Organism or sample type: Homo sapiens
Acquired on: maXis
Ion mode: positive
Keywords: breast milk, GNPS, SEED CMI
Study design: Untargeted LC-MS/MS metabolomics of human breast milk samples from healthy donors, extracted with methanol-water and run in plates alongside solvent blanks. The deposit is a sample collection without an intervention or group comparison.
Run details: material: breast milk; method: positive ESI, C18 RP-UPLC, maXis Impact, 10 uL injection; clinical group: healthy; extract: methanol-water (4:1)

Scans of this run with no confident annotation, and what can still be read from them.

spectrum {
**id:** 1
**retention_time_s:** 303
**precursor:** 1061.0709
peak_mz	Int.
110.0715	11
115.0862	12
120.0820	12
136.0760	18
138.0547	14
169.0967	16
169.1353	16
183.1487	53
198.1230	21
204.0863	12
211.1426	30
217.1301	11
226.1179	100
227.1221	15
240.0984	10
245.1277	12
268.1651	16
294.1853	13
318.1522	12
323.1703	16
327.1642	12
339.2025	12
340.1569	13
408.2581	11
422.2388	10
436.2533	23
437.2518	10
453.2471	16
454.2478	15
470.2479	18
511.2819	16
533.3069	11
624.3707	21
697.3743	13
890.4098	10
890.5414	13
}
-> By mass alone: 120.0820 C8H10N+, 115.0862 C5H11N2O+. No confident formula. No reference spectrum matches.

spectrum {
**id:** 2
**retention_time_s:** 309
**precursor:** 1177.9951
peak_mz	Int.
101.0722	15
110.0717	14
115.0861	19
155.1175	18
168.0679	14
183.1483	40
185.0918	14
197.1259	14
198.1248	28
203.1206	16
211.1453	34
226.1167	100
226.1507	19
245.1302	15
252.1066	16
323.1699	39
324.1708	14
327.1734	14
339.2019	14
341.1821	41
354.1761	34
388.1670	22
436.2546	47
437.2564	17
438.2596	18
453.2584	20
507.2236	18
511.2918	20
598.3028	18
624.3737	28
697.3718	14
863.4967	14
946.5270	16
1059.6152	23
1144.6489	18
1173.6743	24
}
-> By mass alone: 115.0861 C5H11N2O+, 101.0722 C4H9N2O+. No confident formula. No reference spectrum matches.

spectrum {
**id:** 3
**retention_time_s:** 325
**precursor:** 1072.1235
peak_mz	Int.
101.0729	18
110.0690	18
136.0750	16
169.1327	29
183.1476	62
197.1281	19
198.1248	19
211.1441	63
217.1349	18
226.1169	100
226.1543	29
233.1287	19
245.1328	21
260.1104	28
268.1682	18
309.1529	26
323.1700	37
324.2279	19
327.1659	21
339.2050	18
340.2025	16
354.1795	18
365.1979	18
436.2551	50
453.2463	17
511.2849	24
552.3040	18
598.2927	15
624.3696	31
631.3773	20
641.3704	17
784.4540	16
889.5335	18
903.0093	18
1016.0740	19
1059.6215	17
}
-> No confident formula. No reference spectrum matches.

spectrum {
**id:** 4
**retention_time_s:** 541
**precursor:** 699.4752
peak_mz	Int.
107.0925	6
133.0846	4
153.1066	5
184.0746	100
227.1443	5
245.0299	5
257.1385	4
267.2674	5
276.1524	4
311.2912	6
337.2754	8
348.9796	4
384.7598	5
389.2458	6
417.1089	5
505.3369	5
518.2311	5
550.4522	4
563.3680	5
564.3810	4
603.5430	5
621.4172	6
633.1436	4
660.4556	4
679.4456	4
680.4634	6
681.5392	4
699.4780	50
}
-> Tentative composition C37H68N2O8P+.
Peaks:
- m/z 184.0746 C5H15NO4P+
- m/z 227.1443 C16H19O+
- m/z 257.1385 C13H21O5+
- m/z 267.2674 C18H35O+
- m/z 564.3810 C32H55NO5P+
- m/z 699.4780 C37H68N2O8P+ (precursor)
